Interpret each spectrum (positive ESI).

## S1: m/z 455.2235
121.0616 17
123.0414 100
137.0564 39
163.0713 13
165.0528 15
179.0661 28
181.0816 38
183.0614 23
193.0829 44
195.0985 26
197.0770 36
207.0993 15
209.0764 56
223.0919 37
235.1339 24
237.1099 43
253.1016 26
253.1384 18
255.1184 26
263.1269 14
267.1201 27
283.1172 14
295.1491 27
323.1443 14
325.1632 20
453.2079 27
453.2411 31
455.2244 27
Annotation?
Likely formula C21H36O9 ([M+Na]+, ion C21H36NaO9+). Estimated probability 0.88. Observed at 651 s.
Peak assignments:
- m/z 121.0616 C6H10NaO+
- m/z 123.0414 C5H8NaO2+
- m/z 137.0564 C6H10NaO2+
- m/z 163.0713 C8H12NaO2+
- m/z 165.0528 C9H9O3+
- m/z 179.0661 C8H12NaO3+
- m/z 181.0816 C8H14NaO3+
- m/z 183.0614 C7H12NaO4+
- m/z 193.0829 C9H14NaO3+
- m/z 195.0985 C9H16NaO3+
- m/z 197.0770 C8H14NaO4+
- m/z 209.0764 C9H14NaO4+
- m/z 223.0919 C10H16NaO4+
- m/z 237.1099 C13H17O4+
- m/z 253.1384 C12H22NaO4+
- m/z 255.1184 C11H20NaO5+
- m/z 283.1172 C14H19O6+
- m/z 295.1491 C14H24NaO5+
- m/z 323.1443 C15H24NaO6+
- m/z 325.1632 C17H25O6+
- m/z 455.2244 C21H36NaO9+ (precursor)

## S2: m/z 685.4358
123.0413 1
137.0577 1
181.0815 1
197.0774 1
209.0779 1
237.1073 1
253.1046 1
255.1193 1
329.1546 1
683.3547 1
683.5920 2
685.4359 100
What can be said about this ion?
The ion is C42H63NaO4P+. Another ion of the same compound would help confirm this. Observed at 661 s.

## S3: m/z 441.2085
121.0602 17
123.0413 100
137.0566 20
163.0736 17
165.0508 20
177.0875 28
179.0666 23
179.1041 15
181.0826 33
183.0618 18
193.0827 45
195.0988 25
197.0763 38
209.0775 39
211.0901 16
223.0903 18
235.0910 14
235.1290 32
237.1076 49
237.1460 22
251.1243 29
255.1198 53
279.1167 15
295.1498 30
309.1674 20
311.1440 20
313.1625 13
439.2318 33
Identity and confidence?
Likely formula C20H34O9 ([M+Na]+, ion C20H34NaO9+). A better scan would help confirm this. Estimated probability 0.81. Observed at 632 s.
Peak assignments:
- m/z 123.0413 C5H8NaO2+
- m/z 137.0566 C6H10NaO2+
- m/z 163.0736 C10H11O2+
- m/z 165.0508 C7H10NaO3+
- m/z 177.0875 C9H14NaO2+
- m/z 179.0666 C8H12NaO3+
- m/z 179.1041 C9H16NaO2+
- m/z 181.0826 C8H14NaO3+
- m/z 183.0618 C7H12NaO4+
- m/z 193.0827 C9H14NaO3+
- m/z 195.0988 C9H16NaO3+
- m/z 209.0775 C9H14NaO4+
- m/z 235.1290 C12H20NaO3+
- m/z 237.1076 C11H18NaO4+
- m/z 237.1460 C12H22NaO3+
- m/z 251.1243 C12H20NaO4+
- m/z 255.1198 C11H20NaO5+
- m/z 295.1498 C14H24NaO5+
- m/z 309.1674 C17H25O5+
- m/z 311.1440 C14H24NaO6+
- m/z 313.1625 C16H25O6+

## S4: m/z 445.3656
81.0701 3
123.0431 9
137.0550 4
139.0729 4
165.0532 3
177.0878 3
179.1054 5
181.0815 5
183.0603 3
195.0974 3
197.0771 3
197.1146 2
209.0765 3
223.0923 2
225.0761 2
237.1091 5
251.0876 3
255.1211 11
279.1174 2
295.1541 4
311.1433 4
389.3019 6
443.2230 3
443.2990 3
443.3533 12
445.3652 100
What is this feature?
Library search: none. No formula scored well. Losses from the precursor: C4H8 to 389.3019. Low-mass fragments fit 81.0701 C6H9+. Observed at 525 s.

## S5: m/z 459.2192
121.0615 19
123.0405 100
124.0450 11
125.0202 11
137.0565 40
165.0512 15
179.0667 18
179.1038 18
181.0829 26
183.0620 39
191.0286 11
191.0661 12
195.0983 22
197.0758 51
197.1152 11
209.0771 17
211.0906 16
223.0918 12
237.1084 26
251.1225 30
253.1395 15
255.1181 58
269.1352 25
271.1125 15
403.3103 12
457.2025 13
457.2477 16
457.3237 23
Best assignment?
Ion formula probably C20H36NaO10+. Another ion of the same compound would help confirm this. Estimated probability 0.52. Observed at 672 s.
Peak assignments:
- m/z 121.0615 C6H10NaO+
- m/z 123.0405 C5H8NaO2+
- m/z 125.0202 C4H6NaO3+
- m/z 137.0565 C6H10NaO2+
- m/z 165.0512 C7H10NaO3+
- m/z 179.0667 C8H12NaO3+
- m/z 179.1038 C9H16NaO2+
- m/z 181.0829 C8H14NaO3+
- m/z 183.0620 C7H12NaO4+
- m/z 191.0661 C9H12NaO3+
- m/z 195.0983 C9H16NaO3+
- m/z 197.1152 C11H17O3+
- m/z 209.0771 C9H14NaO4+
- m/z 223.0918 C10H16NaO4+
- m/z 237.1084 C11H18NaO4+
- m/z 253.1395 C12H22NaO4+
- m/z 255.1181 C11H20NaO5+
- m/z 269.1352 C12H22NaO5+
- m/z 271.1125 C11H20NaO6+

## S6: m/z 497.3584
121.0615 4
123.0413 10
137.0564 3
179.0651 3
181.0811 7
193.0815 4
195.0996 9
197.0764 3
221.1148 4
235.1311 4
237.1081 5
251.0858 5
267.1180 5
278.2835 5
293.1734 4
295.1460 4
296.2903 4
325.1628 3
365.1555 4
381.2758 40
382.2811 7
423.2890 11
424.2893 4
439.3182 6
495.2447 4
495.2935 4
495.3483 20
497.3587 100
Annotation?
Ion formula probably C30H50NaO4+. Observed at 514 s.

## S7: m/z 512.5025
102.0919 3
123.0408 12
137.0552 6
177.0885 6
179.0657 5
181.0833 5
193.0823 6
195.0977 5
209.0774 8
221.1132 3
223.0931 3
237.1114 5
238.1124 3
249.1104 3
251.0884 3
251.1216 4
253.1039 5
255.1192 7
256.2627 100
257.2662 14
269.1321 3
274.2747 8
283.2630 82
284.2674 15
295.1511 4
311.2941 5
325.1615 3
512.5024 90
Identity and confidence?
Ion formula probably C32H66NO3+. Observed at 548 s.

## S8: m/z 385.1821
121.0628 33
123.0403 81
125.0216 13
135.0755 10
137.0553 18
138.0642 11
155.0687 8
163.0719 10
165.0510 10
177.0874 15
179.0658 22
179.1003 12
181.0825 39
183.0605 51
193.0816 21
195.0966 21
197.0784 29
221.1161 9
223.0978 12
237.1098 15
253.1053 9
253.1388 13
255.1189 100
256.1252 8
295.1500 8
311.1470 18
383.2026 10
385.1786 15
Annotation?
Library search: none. No formula scored well. Losses from the precursor: C5H8O4 to 253.1388. Observed at 627 s.

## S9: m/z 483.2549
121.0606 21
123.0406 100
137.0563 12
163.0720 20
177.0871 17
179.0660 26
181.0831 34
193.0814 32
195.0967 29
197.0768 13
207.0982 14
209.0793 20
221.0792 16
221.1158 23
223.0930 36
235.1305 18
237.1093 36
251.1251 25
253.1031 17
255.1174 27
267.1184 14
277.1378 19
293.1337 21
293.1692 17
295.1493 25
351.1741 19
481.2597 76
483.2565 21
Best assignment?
Ion formula probably C23H40NaO9+. A better scan would help confirm this. Estimated probability 0.72. Observed at 666 s.
Peak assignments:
- m/z 123.0406 C5H8NaO2+
- m/z 137.0563 C6H10NaO2+
- m/z 163.0720 C8H12NaO2+
- m/z 177.0871 C9H14NaO2+
- m/z 179.0660 C8H12NaO3+
- m/z 181.0831 C8H14NaO3+
- m/z 197.0768 C8H14NaO4+
- m/z 207.0982 C10H16NaO3+
- m/z 209.0793 C11H13O4+
- m/z 221.0792 C12H13O4+
- m/z 221.1158 C13H17O3+
- m/z 223.0930 C10H16NaO4+
- m/z 235.1305 C14H19O3+
- m/z 237.1093 C11H18NaO4+
- m/z 251.1251 C12H20NaO4+
- m/z 253.1031 C11H18NaO5+
- m/z 267.1184 C12H20NaO5+
- m/z 293.1337 C14H22NaO5+
- m/z 295.1493 C14H24NaO5+
- m/z 483.2565 C23H40NaO9+ (precursor)

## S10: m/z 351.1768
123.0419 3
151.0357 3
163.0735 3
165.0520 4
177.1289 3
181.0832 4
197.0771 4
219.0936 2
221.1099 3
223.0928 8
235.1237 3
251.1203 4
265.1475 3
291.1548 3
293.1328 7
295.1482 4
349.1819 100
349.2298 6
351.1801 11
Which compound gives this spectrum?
Ion formula probably C17H28NaO6+. The call may need more than this one scan. Much of the strong signal is not assigned to this ion. Observed at 558 s.

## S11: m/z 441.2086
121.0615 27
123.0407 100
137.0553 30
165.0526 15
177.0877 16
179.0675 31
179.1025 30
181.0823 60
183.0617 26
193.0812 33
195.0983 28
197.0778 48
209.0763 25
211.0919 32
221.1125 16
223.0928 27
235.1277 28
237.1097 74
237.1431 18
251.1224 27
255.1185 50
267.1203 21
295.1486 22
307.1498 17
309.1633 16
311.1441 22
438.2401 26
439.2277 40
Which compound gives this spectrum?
Likely formula C20H34O9 ([M+Na]+, ion C20H34NaO9+). A better scan would help confirm this. Estimated probability 0.79. Observed at 663 s.
Peak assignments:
- m/z 121.0615 C6H10NaO+
- m/z 123.0407 C5H8NaO2+
- m/z 177.0877 C9H14NaO2+
- m/z 179.0675 C8H12NaO3+
- m/z 179.1025 C9H16NaO2+
- m/z 181.0823 C8H14NaO3+
- m/z 183.0617 C7H12NaO4+
- m/z 195.0983 C9H16NaO3+
- m/z 197.0778 C8H14NaO4+
- m/z 209.0763 C9H14NaO4+
- m/z 211.0919 C9H16NaO4+
- m/z 223.0928 C10H16NaO4+
- m/z 237.1097 C13H17O4+
- m/z 255.1185 C11H20NaO5+
- m/z 267.1203 C14H19O5+
- m/z 295.1486 C14H24NaO5+
- m/z 307.1498 C15H24NaO5+
- m/z 311.1441 C14H24NaO6+

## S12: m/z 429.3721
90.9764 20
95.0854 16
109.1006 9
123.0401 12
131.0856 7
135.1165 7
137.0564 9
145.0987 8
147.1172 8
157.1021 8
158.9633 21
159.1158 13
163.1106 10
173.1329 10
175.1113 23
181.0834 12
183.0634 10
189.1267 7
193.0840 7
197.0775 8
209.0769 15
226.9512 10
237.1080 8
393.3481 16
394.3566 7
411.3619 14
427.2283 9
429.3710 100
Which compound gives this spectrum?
The ion is C29H49O2+. Observed at 561 s.

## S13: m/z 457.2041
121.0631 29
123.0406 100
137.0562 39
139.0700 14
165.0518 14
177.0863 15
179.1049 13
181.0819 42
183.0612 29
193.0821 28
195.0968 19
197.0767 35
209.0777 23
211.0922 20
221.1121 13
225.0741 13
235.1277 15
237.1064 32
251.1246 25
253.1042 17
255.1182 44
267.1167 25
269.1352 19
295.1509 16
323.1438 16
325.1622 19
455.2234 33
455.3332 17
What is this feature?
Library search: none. No formula scored well. Losses from the precursor: C5H8O4 to 325.1622, C6H10O5 to 295.1509. Observed at 694 s.

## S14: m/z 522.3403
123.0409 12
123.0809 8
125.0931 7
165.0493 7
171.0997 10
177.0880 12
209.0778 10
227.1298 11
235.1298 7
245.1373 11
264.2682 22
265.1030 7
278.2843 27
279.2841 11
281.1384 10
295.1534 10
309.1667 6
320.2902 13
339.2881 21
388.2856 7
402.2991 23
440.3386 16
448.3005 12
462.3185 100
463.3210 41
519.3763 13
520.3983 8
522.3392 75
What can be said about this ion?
Ion formula probably C29H48NO7+. Estimated probability 0.53. Observed at 514 s.
Peak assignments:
- m/z 171.0997 C9H15O3+
- m/z 227.1298 C15H17NO+•
- m/z 245.1373 C12H21O5+
- m/z 264.2682 C18H34N+
- m/z 295.1534 C16H23O5+
- m/z 309.1667 C17H25O5+
- m/z 339.2881 C21H39O3+
- m/z 402.2991 C25H40NO3+
- m/z 462.3185 C27H44NO5+ (loss of C2H4O2)
- m/z 522.3392 C29H48NO7+ (precursor)

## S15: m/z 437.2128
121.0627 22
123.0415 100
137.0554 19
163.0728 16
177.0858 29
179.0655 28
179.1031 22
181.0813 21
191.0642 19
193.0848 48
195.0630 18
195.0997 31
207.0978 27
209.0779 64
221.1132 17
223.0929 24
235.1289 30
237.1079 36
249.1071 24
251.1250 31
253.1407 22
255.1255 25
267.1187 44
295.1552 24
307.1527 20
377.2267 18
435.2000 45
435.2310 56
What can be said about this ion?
Ion formula probably C21H34NaO8+. Another ion of the same compound would help confirm this. Estimated probability 0.58. Observed at 678 s.
Peak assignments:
- m/z 123.0415 C5H8NaO2+
- m/z 163.0728 C8H12NaO2+
- m/z 179.1031 C9H16NaO2+
- m/z 193.0848 C11H13O3+
- m/z 195.0997 C11H15O3+
- m/z 207.0978 C10H16NaO3+
- m/z 209.0779 C9H14NaO4+
- m/z 221.1132 C11H18NaO3+
- m/z 223.0929 C10H16NaO4+
- m/z 235.1289 C12H20NaO3+
- m/z 237.1079 C11H18NaO4+
- m/z 251.1250 C12H20NaO4+
- m/z 253.1407 C12H22NaO4+
- m/z 267.1187 C12H20NaO5+
- m/z 307.1527 C17H23O5+

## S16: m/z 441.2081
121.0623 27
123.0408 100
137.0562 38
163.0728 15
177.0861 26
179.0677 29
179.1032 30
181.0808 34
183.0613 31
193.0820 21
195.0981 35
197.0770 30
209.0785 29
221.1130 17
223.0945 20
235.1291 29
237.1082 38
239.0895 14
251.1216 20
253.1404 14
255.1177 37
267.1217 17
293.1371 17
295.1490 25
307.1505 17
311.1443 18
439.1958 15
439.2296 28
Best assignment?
Likely formula C20H34O9 ([M+Na]+, ion C20H34NaO9+). A better scan would help confirm this. Estimated probability 0.81. Observed at 694 s.
Peak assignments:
- m/z 121.0623 C6H10NaO+
- m/z 123.0408 C5H8NaO2+
- m/z 137.0562 C6H10NaO2+
- m/z 163.0728 C8H12NaO2+
- m/z 179.0677 C8H12NaO3+
- m/z 179.1032 C9H16NaO2+
- m/z 183.0613 C7H12NaO4+
- m/z 193.0820 C9H14NaO3+
- m/z 195.0981 C9H16NaO3+
- m/z 197.0770 C8H14NaO4+
- m/z 221.1130 C11H18NaO3+
- m/z 223.0945 C12H15O4+
- m/z 235.1291 C12H20NaO3+
- m/z 237.1082 C11H18NaO4+
- m/z 239.0895 C12H15O5+
- m/z 253.1404 C12H22NaO4+
- m/z 255.1177 C11H20NaO5+
- m/z 267.1217 C14H19O5+
- m/z 295.1490 C14H24NaO5+
- m/z 307.1505 C15H24NaO5+
- m/z 311.1443 C14H24NaO6+

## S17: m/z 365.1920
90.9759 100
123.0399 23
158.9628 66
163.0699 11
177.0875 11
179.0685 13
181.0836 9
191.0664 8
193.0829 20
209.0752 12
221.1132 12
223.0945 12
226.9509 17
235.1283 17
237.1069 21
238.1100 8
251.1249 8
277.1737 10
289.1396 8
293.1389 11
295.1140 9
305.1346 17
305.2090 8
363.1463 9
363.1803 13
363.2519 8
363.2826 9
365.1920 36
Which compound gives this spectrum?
Ion formula probably C18H30NaO6+. The call may need more than this one scan. Much of the strong signal is not assigned to this ion. Observed at 628 s.

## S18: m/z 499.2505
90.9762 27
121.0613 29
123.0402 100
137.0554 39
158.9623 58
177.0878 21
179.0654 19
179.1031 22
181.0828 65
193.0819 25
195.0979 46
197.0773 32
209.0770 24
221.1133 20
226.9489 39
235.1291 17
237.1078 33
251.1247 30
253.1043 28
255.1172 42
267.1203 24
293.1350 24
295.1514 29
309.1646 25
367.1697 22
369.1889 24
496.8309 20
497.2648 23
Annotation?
Ion formula probably C23H40NaO10+. Estimated probability 0.75. Observed at 678 s.
Peak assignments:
- m/z 121.0613 C6H10NaO+
- m/z 123.0402 C5H8NaO2+
- m/z 177.0878 C9H14NaO2+
- m/z 179.1031 C9H16NaO2+
- m/z 181.0828 C8H14NaO3+
- m/z 193.0819 C9H14NaO3+
- m/z 195.0979 C9H16NaO3+
- m/z 197.0773 C8H14NaO4+
- m/z 209.0770 C9H14NaO4+
- m/z 221.1133 C11H18NaO3+
- m/z 235.1291 C12H20NaO3+
- m/z 237.1078 C11H18NaO4+
- m/z 251.1247 C12H20NaO4+
- m/z 253.1043 C11H18NaO5+
- m/z 267.1203 C14H19O5+
- m/z 293.1350 C14H22NaO5+
- m/z 295.1514 C16H23O5+
- m/z 309.1646 C15H26NaO5+
- m/z 367.1697 C17H28NaO7+
- m/z 369.1889 C19H29O7+

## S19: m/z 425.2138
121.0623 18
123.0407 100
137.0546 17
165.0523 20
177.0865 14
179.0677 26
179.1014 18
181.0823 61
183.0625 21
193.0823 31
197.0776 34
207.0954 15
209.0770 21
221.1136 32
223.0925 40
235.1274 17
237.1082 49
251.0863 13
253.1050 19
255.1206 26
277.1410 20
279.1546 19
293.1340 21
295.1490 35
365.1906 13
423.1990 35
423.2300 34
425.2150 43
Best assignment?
Likely formula C20H34O8 ([M+Na]+, ion C20H34NaO8+). A better scan would help confirm this. Estimated probability 0.75. Observed at 636 s.
Peak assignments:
- m/z 121.0623 C6H10NaO+
- m/z 123.0407 C5H8NaO2+
- m/z 165.0523 C7H10NaO3+
- m/z 179.0677 C8H12NaO3+
- m/z 181.0823 C8H14NaO3+
- m/z 183.0625 C7H12NaO4+
- m/z 193.0823 C9H14NaO3+
- m/z 197.0776 C8H14NaO4+
- m/z 209.0770 C9H14NaO4+
- m/z 221.1136 C11H18NaO3+
- m/z 223.0925 C10H16NaO4+
- m/z 237.1082 C11H18NaO4+
- m/z 253.1050 C13H17O5+
- m/z 255.1206 C13H19O5+
- m/z 279.1546 C14H24NaO4+
- m/z 293.1340 C14H22NaO5+
- m/z 295.1490 C14H24NaO5+
- m/z 365.1906 C18H30NaO6+ (loss of C2H4O2)
- m/z 425.2150 C20H34NaO8+ (precursor)

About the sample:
Sample origin: Mus musculus
Acquired on: maXis
Preparation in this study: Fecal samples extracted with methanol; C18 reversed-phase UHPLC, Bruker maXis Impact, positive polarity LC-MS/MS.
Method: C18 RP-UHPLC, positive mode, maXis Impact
Extract: methanol
Material: feces
Project: SEED Mouse Fecal
Tags: mouse, fecal, SEED
Repository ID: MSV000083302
